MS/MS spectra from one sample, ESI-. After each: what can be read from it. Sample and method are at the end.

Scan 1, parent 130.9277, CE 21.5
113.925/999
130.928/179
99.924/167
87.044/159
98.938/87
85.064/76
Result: Likely inorganic or metal-containing ion. RT = 1.8 min

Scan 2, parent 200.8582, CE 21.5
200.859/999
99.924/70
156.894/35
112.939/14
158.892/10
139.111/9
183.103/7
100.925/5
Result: Likely inorganic or metal-containing ion. RT = 1.7 min

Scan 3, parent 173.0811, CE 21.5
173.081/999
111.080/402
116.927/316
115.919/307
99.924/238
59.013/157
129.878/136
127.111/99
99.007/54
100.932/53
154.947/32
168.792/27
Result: Likely inorganic or metal-containing ion. This scan alone may not settle the call. RT = 1.7 min

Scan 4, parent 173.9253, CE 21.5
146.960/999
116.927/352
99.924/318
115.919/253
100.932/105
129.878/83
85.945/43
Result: Likely inorganic or metal-containing ion. RT = 1.7 min

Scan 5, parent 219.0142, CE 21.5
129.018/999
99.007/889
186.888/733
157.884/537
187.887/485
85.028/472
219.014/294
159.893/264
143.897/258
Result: Tentative composition C7H7O8-. RT = 1.7 min

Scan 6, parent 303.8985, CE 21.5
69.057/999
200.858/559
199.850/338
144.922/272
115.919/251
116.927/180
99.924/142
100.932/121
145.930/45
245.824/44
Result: Likely inorganic or metal-containing ion. RT = 1.7 min

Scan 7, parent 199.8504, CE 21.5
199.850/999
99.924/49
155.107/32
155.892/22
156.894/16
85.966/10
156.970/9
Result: Likely inorganic or metal-containing ion. RT = 1.7 min

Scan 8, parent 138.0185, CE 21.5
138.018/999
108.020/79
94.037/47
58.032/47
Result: Likely inorganic or metal-containing ion. This scan alone may not settle the call. RT = 1.7 min

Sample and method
Species: Solanum lycopersicum
Acquired on: Thermo Q Exactive Plus Orbitrap
Sample metadata: method: C30 reversed phase, negative mode; strain: Moneymaker; material: roots; extract: isopropanol/chloroform/methanol lipid extraction; treatment: hypoxia (48 h waterlogging); chromatography: Reversed phase; Thermo Accucore C30 (150 x 2.1mm,2.6um)
Study: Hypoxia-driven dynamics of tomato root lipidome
